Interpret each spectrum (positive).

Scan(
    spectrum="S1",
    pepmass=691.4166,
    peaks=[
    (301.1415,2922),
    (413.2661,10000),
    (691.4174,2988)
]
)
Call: Tentative composition C40H60NaO8+. This scan alone may not settle the call. Retention 7.8 min.

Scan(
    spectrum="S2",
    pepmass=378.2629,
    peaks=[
    (83.0862,912,"C6H11+"),
    (100.1130,8208,"C6H14N+"),
    (149.0229,823,"C8H5O3+"),
    (218.0599,626),
    (256.9691,1575),
    (257.9677,1732),
    (261.0488,1120),
    (284.9733,1495),
    (297.0112,2588),
    (318.0155,618),
    (325.2118,625),
    (343.0844,571),
    (343.2263,1356,"C22H31O3+ loss of H2O + NH3"),
    (343.2964,714),
    (361.1001,1244),
    (361.2883,586),
    (361.3262,1318),
    (378.2647,10000,"C22H36NO4+ (precursor)")
]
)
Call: Tentative composition C22H36NO4+. Retention 7.7 min.

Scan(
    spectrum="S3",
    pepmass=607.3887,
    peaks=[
    (327.0804,279),
    (329.1555,112),
    (383.1387,972,"C22H24O4P+"),
    (439.2044,1361,"C26H32O4P+"),
    (495.2646,3994,"C30H40O4P+"),
    (551.3243,3901,"C34H48O4P+ loss of C4H8"),
    (607.3864,10000,"C38H56O4P+ (precursor)")
]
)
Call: Ion C38H56O4P+, likely [M+H]+ of C38H55O4P; structure open. Retention 7.6 min.
Chance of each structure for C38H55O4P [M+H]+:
  CC(C)(C)c1ccc(OP(=O)(Oc2ccc(C(C)(C)C)cc2C(C)(C)C)Oc2ccc(C(C)(C)C)cc2C(C)(C)C)cc1 (in silico) 0.16
  (2-tert-butylphenyl) bis(2,4-ditert-butylphenyl) phosphate, CC(C)(C)c1ccc(OP(=O)(Oc2ccccc2C(C)(C)C)Oc2ccc(C(C)(C)C)cc2C(C)(C)C)c(C(C)(C)C)c1 0.04
  not listed 0.80

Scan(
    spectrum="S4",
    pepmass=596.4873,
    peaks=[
    (57.0743,190),
    (165.0908,385,"C10H13O2+"),
    (179.1052,564,"C11H15O2+"),
    (207.1005,2201,"C12H15O3+"),
    (209.1540,155),
    (211.0991,273),
    (221.1152,325),
    (225.1120,2008,"C12H17O4+"),
    (291.1595,659,"C17H23O4+"),
    (309.1670,3171),
    (463.3769,449,"C29H51O4+"),
    (477.4020,860),
    (505.3919,407),
    (533.4611,1311),
    (561.4496,3193,"C35H61O5+ loss of H2O + NH3"),
    (579.4632,4451,"C35H63O6+ loss of NH3"),
    (579.5315,161),
    (596.4886,10000,"C35H66NO6+ (precursor)")
]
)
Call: Tentative composition C35H66NO6+. Retention 6.4 min.

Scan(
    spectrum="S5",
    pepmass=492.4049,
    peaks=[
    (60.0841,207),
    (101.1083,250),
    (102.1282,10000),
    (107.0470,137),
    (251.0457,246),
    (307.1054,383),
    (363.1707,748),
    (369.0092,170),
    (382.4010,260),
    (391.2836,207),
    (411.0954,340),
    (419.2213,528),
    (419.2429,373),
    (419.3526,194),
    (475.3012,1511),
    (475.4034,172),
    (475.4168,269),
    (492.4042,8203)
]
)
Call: Tentative composition C30H54NO4+. This spectrum alone may not be enough to confirm it. Retention 6.9 min.

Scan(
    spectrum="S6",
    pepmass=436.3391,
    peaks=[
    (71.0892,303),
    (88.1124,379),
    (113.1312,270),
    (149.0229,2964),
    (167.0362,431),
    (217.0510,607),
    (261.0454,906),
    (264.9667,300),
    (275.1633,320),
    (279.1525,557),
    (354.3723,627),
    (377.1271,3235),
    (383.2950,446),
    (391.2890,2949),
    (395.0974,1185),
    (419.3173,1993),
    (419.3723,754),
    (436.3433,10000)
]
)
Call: Composition C26H46NO4+; not identified further. This scan alone may not settle the call. Retention 7.4 min.

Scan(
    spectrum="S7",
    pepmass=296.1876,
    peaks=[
    (121.0286,298),
    (149.0235,10000,"C8H5O3+"),
    (205.0858,1713),
    (279.1596,1768,"C16H23O4+ loss of NH3")
]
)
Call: [M+NH4]+ of C16H22O4; probably Dibutyl phthalate, CCCCOC(=O)c1ccccc1C(=O)OCCCC or a near isomer. Retention 6.0 min.
Chance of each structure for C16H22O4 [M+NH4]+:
  Dibutyl phthalate, CCCCOC(=O)c1ccccc1C(=O)OCCCC 0.45
  Diisobutyl phthalate, CC(C)COC(=O)c1ccccc1C(=O)OCC(C)C 0.03
  not listed 0.52

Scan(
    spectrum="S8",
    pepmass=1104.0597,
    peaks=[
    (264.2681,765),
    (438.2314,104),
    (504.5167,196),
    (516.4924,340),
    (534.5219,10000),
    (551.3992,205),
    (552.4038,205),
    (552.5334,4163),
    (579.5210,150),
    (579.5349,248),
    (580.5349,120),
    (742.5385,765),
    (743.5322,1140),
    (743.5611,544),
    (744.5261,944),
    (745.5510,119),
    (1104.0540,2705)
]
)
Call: Tentative composition C70H139N2O6+. Some main peaks are unassigned, so the spectrum may be mixed. Retention 7.2 min.

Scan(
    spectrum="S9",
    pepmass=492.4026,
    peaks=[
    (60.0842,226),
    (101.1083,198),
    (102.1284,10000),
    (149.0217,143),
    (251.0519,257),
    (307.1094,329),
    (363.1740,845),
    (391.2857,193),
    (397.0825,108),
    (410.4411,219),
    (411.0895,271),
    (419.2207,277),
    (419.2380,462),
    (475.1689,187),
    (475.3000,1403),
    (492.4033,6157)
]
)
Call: Candidate ion formulas, none certain: C30H54NO4+, score 0.14. Fragments with one fitting formula: 102.1284 C6H16N+. Retention 7.4 min.

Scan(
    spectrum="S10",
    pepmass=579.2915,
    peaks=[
    (301.1403,10000,"C16H22NaO4+"),
    (579.2910,1674,"C32H44NaO8+ (precursor)")
]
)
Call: Composition C32H44NaO8+; not identified further. This scan alone may not settle the call. Retention 7.5 min.

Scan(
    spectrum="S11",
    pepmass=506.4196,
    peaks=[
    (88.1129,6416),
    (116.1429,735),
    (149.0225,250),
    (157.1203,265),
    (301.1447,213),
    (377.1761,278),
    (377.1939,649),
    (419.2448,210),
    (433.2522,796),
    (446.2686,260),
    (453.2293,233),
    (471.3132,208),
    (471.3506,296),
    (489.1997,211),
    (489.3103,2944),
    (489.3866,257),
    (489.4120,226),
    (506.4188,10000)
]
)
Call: Fragments with one fitting formula: 116.1429 C7H18N+, 88.1129 C5H14N+. Retention 4.7 min.

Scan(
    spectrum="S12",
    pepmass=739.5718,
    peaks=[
    (146.9814,54),
    (516.5130,56),
    (556.5057,1896),
    (680.4982,3398,"C37H72NNaO6P+ loss of C3H9N"),
    (737.2126,76),
    (739.5703,10000,"C40H81N2NaO6P+ (precursor)")
]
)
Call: Ion C40H81N2NaO6P+, likely [M+Na]+ of C40H81N2O6P; structure open. Retention 6.1 min.

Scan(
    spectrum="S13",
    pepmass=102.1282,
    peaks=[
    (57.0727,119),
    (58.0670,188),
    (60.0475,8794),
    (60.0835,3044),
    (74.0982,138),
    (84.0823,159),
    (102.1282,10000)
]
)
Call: Tentative composition C6H16N+. Retention 6.9 min.

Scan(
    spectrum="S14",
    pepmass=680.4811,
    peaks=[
    (383.1396,204),
    (439.2020,656,"C26H32O4P+"),
    (495.2641,2047,"C30H40O4P+"),
    (551.3270,2732,"C34H48O4P+"),
    (607.3893,4194,"C38H56O4P+ loss of C4H11N"),
    (663.4510,10000,"C42H64O4P+ loss of NH3"),
    (680.4788,1455,"C42H67NO4P+ (precursor)")
]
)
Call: Tentatively Tris(2,4-di-tert-butylphenyl)phosphate, CC(C)(C)c1ccc(OP(=O)(Oc2ccc(C(C)(C)C)cc2C(C)(C)C)Oc2ccc(C(C)(C)C)cc2C(C)(C)C)c(C(C)(C)C)c1 (C42H63O4P, [M+NH4]+). Retention 7.6 min.
Chance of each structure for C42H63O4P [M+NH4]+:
  Tris(2,4-di-tert-butylphenyl)phosphate, CC(C)(C)c1ccc(OP(=O)(Oc2ccc(C(C)(C)C)cc2C(C)(C)C)Oc2ccc(C(C)(C)C)cc2C(C)(C)C)c(C(C)(C)C)c1 0.50
  tris(3,5-ditert-butylphenyl) phosphate, CC(C)(C)c1cc(OP(=O)(Oc2cc(C(C)(C)C)cc(C(C)(C)C)c2)Oc2cc(C(C)(C)C)cc(C(C)(C)C)c2)cc(C(C)(C)C)c1 0.04
  not listed 0.46

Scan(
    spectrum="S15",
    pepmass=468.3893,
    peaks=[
    (88.1129,92),
    (89.0610,450),
    (133.0863,759),
    (177.1144,438),
    (195.1203,141),
    (221.1316,86),
    (239.1449,134),
    (283.1766,4243,"C12H27O7+"),
    (363.9473,124),
    (415.3126,103),
    (419.2481,89),
    (427.3246,239),
    (433.3683,120),
    (433.4058,196),
    (440.4590,106),
    (451.3599,1819,"C24H51O7+ loss of NH3"),
    (451.4383,161),
    (468.3913,10000,"C24H54NO7+ (precursor)")
]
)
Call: Tentatively Hexaethylene glycol monododecyl ether, CCCCCCCCCCCCOCCOCCOCCOCCOCCOCCO or a related isomer (C24H50O7, [M+NH4]+). Class: Organooxygen compounds. Retention 5.9 min.
Chance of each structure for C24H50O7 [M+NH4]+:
  Hexaethylene glycol monododecyl ether, CCCCCCCCCCCCOCCOCCOCCOCCOCCOCCO 0.27
  CCCCCCCCCCC(C)OCCOCCOCCOCCOCCOCCO (in silico) 0.04
  CCCCCCCC(CCCC)OCCOCCOCCOCCOCCOCCO 0.03
  not listed 0.66

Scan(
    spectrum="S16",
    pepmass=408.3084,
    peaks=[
    (57.0721,156),
    (71.0878,277),
    (113.1314,338),
    (121.0306,153),
    (149.0230,10000,"C8H5O3+"),
    (167.0338,1412,"C8H7O4+"),
    (195.1238,134),
    (261.1515,371),
    (279.1603,892,"C16H23O4+"),
    (391.2845,6465,"C24H39O4+ loss of NH3"),
    (391.3443,106),
    (408.3123,198,"C24H42NO4+ (precursor)")
]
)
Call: Ion C24H42NO4+, likely [M+NH4]+ of C24H38O4; structure open. Retention 6.9 min.
Chance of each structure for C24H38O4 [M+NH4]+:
  Bis(2-ethylhexyl) terephthalate, CCCCC(CC)COC(=O)c1ccc(C(=O)OCC(CC)CCCC)cc1 0.30
  bis(2-ethylhexyl) benzene-1,3-dicarboxylate, CCCCC(CC)COC(=O)c1cccc(C(=O)OCC(CC)CCCC)c1 0.09
  dioctyl benzene-1,4-dicarboxylate, CCCCCCCCOC(=O)c1ccc(C(=O)OCCCCCCCC)cc1 0.06
  bis(6-methylheptyl) benzene-1,3-dicarboxylate, CC(C)CCCCCOC(=O)c1cccc(C(=O)OCCCCCC(C)C)c1 0.04
  dioctyl benzene-1,3-dicarboxylate, CCCCCCCCOC(=O)c1cccc(C(=O)OCCCCCCCC)c1 0.04
  not listed 0.47

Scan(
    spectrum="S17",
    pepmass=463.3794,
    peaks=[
    (59.0628,263),
    (121.1011,285,"C9H13+"),
    (147.0811,276,"C10H11O+"),
    (165.0920,2981,"C10H13O2+"),
    (193.0854,1633,"C11H13O3+"),
    (211.0990,662),
    (256.2612,522),
    (301.1374,297),
    (338.3430,1334),
    (340.9319,191),
    (342.0148,307),
    (403.0121,291),
    (419.3897,361,"C28H51O2+ loss of CO2"),
    (430.0789,494),
    (446.1169,350),
    (446.2088,306),
    (446.2923,197),
    (463.3761,10000,"C29H51O4+ (precursor)")
]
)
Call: Tentative composition C29H51O4+. This scan alone may not settle the call. Retention 5.4 min.
Chance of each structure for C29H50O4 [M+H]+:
  Alpha-Tocospiro A, CC(=O)C1(O)C(C)=C(C)C(=O)C12CCC(C)(CCCC(C)CCCC(C)CCCC(C)C)O2 0.11
  CC(=O)C12OC(C)(CCCC(C)CCCC(C)CCCC(C)C)CCC1(O)C(=O)C(C)=C2C 0.08
  Cc1c(C)c2c(c(C(O)O)c1O)CCC(C)(CCCC(C)CCCC(C)CCCC(C)C)O2 0.06
  CC1=C2CCC(C)(CCCC(C)CCCC(C)CCCC(C)C)OC23OC3(C)C(C)(O)C1=O 0.05
  CC1=C(C)C(=O)C2(CCC(C)(CCCC(C)CCCC(C)CCCC(C)C)O2)C(C)(O)C1=O 0.03
  not listed 0.67

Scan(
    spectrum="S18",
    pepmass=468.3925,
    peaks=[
    (88.1141,54),
    (89.0611,422),
    (133.0859,730),
    (170.0814,238,"C8H12NO3+"),
    (177.1114,336),
    (198.0764,291),
    (198.1118,128),
    (216.0863,72),
    (239.1478,118),
    (283.1751,4187,"C12H27O7+"),
    (392.2886,72),
    (409.2596,62),
    (415.3231,74),
    (433.3334,89),
    (433.4193,63),
    (451.3626,1680,"C24H51O7+ loss of NH3"),
    (451.4237,78),
    (468.3887,10000,"C24H54NO7+ (precursor)")
]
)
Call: Tentatively Hexaethylene glycol monododecyl ether, CCCCCCCCCCCCOCCOCCOCCOCCOCCOCCO or a related isomer (C24H50O7, [M+NH4]+). Retention 4.6 min.
Chance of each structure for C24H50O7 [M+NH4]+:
  Hexaethylene glycol monododecyl ether, CCCCCCCCCCCCOCCOCCOCCOCCOCCOCCO 0.27
  CCCCCCCCCCC(C)OCCOCCOCCOCCOCCOCCO (in silico) 0.04
  CCCCCCCC(CCCC)OCCOCCOCCOCCOCCOCCO 0.03
  not listed 0.66

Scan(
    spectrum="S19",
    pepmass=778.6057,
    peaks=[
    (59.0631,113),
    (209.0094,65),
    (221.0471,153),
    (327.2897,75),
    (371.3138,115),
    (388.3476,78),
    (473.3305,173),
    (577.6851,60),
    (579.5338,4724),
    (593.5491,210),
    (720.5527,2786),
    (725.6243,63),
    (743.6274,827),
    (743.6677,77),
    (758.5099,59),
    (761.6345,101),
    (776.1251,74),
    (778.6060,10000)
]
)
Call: Tentative composition C44H86NNaO6P+. Another ion of the same compound would help confirm this. Retention 7.3 min.

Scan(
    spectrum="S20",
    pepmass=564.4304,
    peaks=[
    (120.9957,1802,"C3H5O3S+"),
    (133.0862,340),
    (167.1805,254),
    (193.0170,980,"C6H9O5S+"),
    (211.0258,441,"C6H11O6S+"),
    (285.1658,1493,"C19H25S+"),
    (286.1667,997,"C14H24NO5+"),
    (289.1818,1519,"C15H29O3S+"),
    (361.2040,1111),
    (379.2170,1478,"C18H35O6S+"),
    (417.3342,219),
    (502.8074,240),
    (504.2083,381),
    (546.9083,334),
    (547.3298,981),
    (547.4008,6978,"C30H59O6S+ loss of NH3"),
    (547.5143,209),
    (564.4274,10000,"C30H62NO6S+ (precursor)")
]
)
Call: Tentatively Propanoic acid, 3,3'-sulfonylbis-, didodecyl ester, CCCCCCCCCCCCOC(=O)CCS(=O)(=O)CCC(=O)OCCCCCCCCCCCC or a related isomer (C30H58O6S, [M+NH4]+). Retention 5.8 min.
Chance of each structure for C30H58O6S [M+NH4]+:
  Propanoic acid, 3,3'-sulfonylbis-, didodecyl ester, CCCCCCCCCCCCOC(=O)CCS(=O)(=O)CCC(=O)OCCCCCCCCCCCC 0.58
  not listed 0.42

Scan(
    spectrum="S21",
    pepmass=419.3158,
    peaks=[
    (57.0724,457),
    (59.0644,68),
    (71.0871,1144),
    (85.1026,836),
    (121.0290,107),
    (127.1481,1163,"C9H19+"),
    (149.0228,6064,"C8H5O3+"),
    (167.0331,412,"C8H7O4+"),
    (197.0795,64),
    (275.1633,1445,"C17H23O3+"),
    (293.1725,1179,"C17H25O4+"),
    (351.3462,182),
    (358.9761,76),
    (360.3294,108),
    (402.3314,132),
    (419.3154,10000,"C26H43O4+ (precursor)")
]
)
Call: [M+H]+ of C26H42O4; probably Diisononyl phthalate, CC(C)CCCCCCOC(=O)c1ccccc1C(=O)OCCCCCCC(C)C or a near isomer. Class: Benzene and substituted derivatives. Retention 4.6 min.
Chance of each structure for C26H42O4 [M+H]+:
  Diisononyl phthalate, CC(C)CCCCCCOC(=O)c1ccccc1C(=O)OCCCCCCC(C)C 0.76
  Bis(3,5,5-trimethylhexyl) phthalate, CC(CCOC(=O)c1ccccc1C(=O)OCCC(C)CC(C)(C)C)CC(C)(C)C 0.08
  not listed 0.16

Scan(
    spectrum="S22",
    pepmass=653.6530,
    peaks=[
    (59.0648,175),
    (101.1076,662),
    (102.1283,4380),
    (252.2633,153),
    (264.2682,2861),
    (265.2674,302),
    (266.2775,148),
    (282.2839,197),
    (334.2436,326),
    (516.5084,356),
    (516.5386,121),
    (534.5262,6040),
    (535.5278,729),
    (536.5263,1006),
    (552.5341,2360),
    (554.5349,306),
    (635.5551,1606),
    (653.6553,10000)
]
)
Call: Candidate ion formulas, none certain: C41H85N2O3+, score 0.15. Fragments with one fitting formula: 102.1283 C6H16N+, 101.1076 C5H13N2+. Retention 7.1 min.

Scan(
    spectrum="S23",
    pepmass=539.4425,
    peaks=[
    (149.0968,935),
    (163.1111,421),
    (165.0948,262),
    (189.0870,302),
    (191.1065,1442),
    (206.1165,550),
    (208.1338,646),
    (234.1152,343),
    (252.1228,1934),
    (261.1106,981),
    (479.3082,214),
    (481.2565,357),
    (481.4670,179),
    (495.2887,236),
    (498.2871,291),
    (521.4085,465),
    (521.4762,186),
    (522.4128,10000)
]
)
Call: Candidate ion formulas, none certain: C31H59N2O5+, score 0.82. The first would be C31H55NO5 as [M+NH4]+. Under C31H59N2O5+: assigned ions: 522.4128 C31H56NO5+, 261.1106 C15H17O4+, 252.1228 C13H18NO4+, 208.1338 C12H18NO2+, 206.1165 C12H16NO2+, 191.1065 C12H15O2+, 163.1111 C11H15O+, 149.0968 C10H13O+. Neutral losses: NH3 to 522.4128. Retention 5.1 min.

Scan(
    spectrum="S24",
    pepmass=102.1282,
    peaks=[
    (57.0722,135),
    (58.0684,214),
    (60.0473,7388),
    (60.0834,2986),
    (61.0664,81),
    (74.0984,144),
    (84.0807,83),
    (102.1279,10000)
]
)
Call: Tentative composition C6H16N+. Retention 7.5 min.

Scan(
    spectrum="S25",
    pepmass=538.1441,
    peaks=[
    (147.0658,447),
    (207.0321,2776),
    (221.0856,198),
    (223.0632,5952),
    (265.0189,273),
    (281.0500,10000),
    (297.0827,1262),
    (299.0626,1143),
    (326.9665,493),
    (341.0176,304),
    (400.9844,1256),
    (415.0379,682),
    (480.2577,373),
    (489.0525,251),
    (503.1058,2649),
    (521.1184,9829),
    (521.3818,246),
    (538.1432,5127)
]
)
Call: Neutral losses: NH3 to 521.1184, H2O + NH3 to 503.1058. Retention 4.7 min.

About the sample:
Material: lipid standards
Run type: standard
Method: QTOF positive mode
Dataset: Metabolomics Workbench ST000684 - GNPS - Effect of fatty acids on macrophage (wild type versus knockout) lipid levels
